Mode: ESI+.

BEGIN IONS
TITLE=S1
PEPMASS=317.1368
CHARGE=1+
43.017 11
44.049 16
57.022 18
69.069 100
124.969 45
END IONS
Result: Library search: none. Candidate ion formulas, none certain: C14H25N2O2S2+ (73% of fragment height). By mass alone: 69.069 C5H9+, 44.049 C2H6N+. Retention time: 5.7 min.

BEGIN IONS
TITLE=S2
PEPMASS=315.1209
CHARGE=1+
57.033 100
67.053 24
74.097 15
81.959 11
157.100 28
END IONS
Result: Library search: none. Formula: undetermined. By mass alone: 157.100 C12H13+, 57.033 C3H5O+. Retention time: 5.7 min.

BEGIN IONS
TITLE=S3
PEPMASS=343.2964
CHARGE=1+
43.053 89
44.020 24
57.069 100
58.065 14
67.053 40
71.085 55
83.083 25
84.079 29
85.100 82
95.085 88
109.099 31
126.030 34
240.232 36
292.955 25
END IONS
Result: The ion is C19H39N2O3+. Class: Carboxylic acids and derivatives. A better scan would help confirm this. Retention time: 5.7 min.

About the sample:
Instrument: 6545 Q-TOF LC/MS
Study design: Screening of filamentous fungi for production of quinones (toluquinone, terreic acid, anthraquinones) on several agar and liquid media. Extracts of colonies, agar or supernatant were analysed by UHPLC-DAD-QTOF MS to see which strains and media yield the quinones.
Sample metadata: run type: blank
Project: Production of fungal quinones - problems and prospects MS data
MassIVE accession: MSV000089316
